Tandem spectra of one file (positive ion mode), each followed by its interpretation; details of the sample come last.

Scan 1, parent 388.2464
* 78.9729 -> 28
* 134.0960 -> 33 (C9H12N+)
* 149.0962 -> 40 (C10H13O+)
* 166.0362 -> 30
* 176.1084 -> 56 (C11H14NO+)
* 194.1181 -> 240 (C11H16NO2+)
* 195.0264 -> 28
* 212.1293 -> 51 (C11H18NO3+)
* 219.0794 -> 34
* 247.2377 -> 33
* 276.1208 -> 148 (C13H19NNaO4+)
* 322.6914 -> 30
* 388.2469 -> 999 (C21H35NNaO4+ (precursor))
-> Best ion formula, uncertain: C21H35NNaO4+. This scan alone may not settle the call. Estimated probability 0.69. Observed at 7.4 min.

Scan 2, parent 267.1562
* 67.9352 -> 52
* 107.0495 -> 292 (C7H7O+)
* 113.9641 -> 61
* 136.9740 -> 64
* 155.0316 -> 591 (C5H8NaO4+)
* 220.8836 -> 62
* 249.1864 -> 57
* 261.8870 -> 60
* 267.1572 -> 999 (C13H24NaO4+ (precursor))
-> Best ion formula, uncertain: C13H24NaO4+. This scan alone may not settle the call. Estimated probability 0.82. Observed at 5.3 min.
Candidates for C13H24O4 [M+Na]+, with the chance of each: octan-2-yl 2-acetyloxypropanoate, CCCCCCC(C)OC(=O)C(C)OC(C)=O: 9%; octyl 2-acetyloxypropanoate, CCCCCCCCOC(=O)C(C)OC(C)=O: 4%; other: 87%

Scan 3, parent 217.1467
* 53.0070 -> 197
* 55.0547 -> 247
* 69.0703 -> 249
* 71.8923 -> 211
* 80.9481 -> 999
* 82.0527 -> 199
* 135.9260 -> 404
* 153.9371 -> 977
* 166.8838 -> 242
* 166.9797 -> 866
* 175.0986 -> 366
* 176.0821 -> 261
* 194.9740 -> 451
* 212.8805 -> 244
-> By mass alone: 69.0703 C5H9+, 55.0547 C4H7+. No confident formula. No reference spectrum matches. Observed at 9.0 min.

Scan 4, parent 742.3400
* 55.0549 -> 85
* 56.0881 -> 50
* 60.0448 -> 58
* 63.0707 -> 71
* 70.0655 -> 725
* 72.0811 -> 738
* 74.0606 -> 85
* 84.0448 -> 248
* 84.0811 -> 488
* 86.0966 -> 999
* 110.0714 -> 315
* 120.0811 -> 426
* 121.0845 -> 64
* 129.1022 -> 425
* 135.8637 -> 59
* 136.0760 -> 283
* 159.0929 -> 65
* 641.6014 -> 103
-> By mass alone: 136.0760 C8H10NO+, 120.0811 C8H10N+, 110.0714 C5H8N3+, 86.0966 C5H12N+, 84.0811 C5H10N+, 84.0448 C4H6NO+, 74.0606 C3H8NO+, 72.0811 C4H10N+, 70.0655 C4H8N+, 60.0448 C2H6NO+, 55.0549 C4H7+. Often a marker: 136.0760 (tyrosine immonium), 120.0811 (phenylalanine immonium), 110.0714 (histidine immonium); isomers are possible. Ranked ion formulas (unconfirmed): C34H52N3O15+, score 0.19. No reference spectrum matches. Observed at 4.7 min.

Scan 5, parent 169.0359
* 70.0405 -> 12
* 98.0352 -> 31 (C3H4N3O+ (C2HNO2 lost))
* 113.9641 -> 17
* 116.9663 -> 15
* 117.9555 -> 8
* 126.0300 -> 147 (C4H4N3O2+ (HNCO lost))
* 130.9823 -> 61
* 131.9738 -> 12
* 131.9828 -> 9
* 136.9319 -> 17
* 141.0409 -> 342 (C4H5N4O2+ (CO lost))
* 144.9978 -> 43
* 145.9978 -> 14
* 146.9934 -> 35
* 152.0098 -> 84
* 154.9420 -> 16
* 169.0359 -> 999 (C5H5N4O3+ (precursor))
-> Tentatively Uric acid, O=c1[nH]c(=O)c2[nH]c(O)nc2[nH]1 (C5H4N4O3, [M+H]+). Class: Imidazopyrimidines. This scan alone may not settle the call. Estimated probability 0.58. Observed at 0.3 min.
Candidates for C5H4N4O3 [M+H]+, with the chance of each: Uric acid, O=c1[nH]c(=O)c2[nH]c(O)nc2[nH]1: 58%; 2,4-dihydro-1H-pyrazolo[4,3-d]pyrimidine-3,5,7-trione, O=c1[nH]c(=O)c2[nH][nH]c(=O)c2[nH]1: 11%; other: 31%

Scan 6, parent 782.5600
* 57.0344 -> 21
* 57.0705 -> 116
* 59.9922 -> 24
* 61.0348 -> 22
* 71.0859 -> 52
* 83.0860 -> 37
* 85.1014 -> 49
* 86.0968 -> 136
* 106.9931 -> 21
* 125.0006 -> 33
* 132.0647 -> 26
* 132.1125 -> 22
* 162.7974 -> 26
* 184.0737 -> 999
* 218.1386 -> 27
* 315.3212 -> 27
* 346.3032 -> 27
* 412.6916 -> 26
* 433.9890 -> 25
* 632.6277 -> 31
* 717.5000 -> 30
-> Best ion formula, uncertain: C42H80NNaO8P+. The selected precursor is its M+2 isotope peak. Estimated probability 0.68. Observed at 8.3 min.

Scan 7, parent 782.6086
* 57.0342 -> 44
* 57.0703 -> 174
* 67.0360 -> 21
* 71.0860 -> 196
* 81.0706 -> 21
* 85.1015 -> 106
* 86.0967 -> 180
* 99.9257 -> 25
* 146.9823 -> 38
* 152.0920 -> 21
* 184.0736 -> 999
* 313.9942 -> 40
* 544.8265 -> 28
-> By mass alone: 86.0967 C5H12N+, 85.1015 C6H13+, 71.0860 C5H11+, 57.0703 C4H9+. No confident formula. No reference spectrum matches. Observed at 8.6 min.

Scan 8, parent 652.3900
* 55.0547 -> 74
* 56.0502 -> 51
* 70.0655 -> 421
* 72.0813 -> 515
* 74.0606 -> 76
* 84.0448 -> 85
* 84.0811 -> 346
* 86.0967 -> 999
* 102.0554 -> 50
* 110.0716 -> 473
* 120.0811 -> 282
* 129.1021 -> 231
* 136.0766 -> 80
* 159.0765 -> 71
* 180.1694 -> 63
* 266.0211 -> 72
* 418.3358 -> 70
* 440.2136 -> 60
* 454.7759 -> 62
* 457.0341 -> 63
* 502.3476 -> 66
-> By mass alone: 159.0765 C6H11N2O3+, 136.0766 C8H10NO+, 120.0811 C8H10N+, 110.0716 C5H8N3+, 86.0967 C5H12N+, 84.0811 C5H10N+, 84.0448 C4H6NO+, 74.0606 C3H8NO+, 72.0813 C4H10N+, 70.0655 C4H8N+, 56.0502 C3H6N+, 55.0547 C4H7+. Often a marker: 120.0811 (phenylalanine immonium), 110.0716 (histidine immonium), 86.0967 (leucine or isoleucine immonium); isomers are possible. No confident formula. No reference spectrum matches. Observed at 4.6 min.

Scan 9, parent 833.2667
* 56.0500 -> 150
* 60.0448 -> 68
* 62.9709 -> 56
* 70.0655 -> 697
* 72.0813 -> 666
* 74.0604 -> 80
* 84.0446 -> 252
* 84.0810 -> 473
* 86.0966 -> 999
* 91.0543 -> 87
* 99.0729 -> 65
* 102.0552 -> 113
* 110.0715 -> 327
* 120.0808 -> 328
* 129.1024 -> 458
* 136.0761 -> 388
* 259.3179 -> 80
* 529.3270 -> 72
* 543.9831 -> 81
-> By mass alone: 136.0761 C8H10NO+, 129.1024 C6H13N2O+, 120.0808 C8H10N+, 110.0715 C5H8N3+, 102.0552 C4H8NO2+, 91.0543 C7H7+, 86.0966 C5H12N+, 84.0810 C5H10N+, 84.0446 C4H6NO+, 74.0604 C3H8NO+, 72.0813 C4H10N+, 70.0655 C4H8N+, 60.0448 C2H6NO+, 56.0500 C3H6N+. Often a marker: 136.0761 (tyrosine immonium), 120.0808 (phenylalanine immonium), 110.0715 (histidine immonium); isomers are possible. No confident formula. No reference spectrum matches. Observed at 5.3 min.

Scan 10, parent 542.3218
* 67.0547 -> 54 (C5H7+)
* 69.0699 -> 37
* 81.0704 -> 65 (C6H9+)
* 86.0966 -> 381 (C5H12N+)
* 93.0703 -> 49 (C7H9+)
* 104.1070 -> 93 (C5H14NO+)
* 129.8911 -> 51
* 146.9821 -> 999 (C2H5NaO4P+)
* 189.9555 -> 40
* 241.9290 -> 47
* 337.2736 -> 184 (C21H37O3+)
* 374.8927 -> 45
* 428.7629 -> 44
* 483.2467 -> 368
* 484.2486 -> 71
* 492.0200 -> 48
* 492.9147 -> 54
-> Likely the lipid LPC 18:2 (C26H50NO7P, [M+Na]+). Estimated probability 0.80. Observed at 5.9 min.

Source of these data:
Instrument: Q Exactive
Run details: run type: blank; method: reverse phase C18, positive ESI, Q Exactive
Data set: ABX 3D Mouse Plates 1-16
Keywords: 3DMouse
Repository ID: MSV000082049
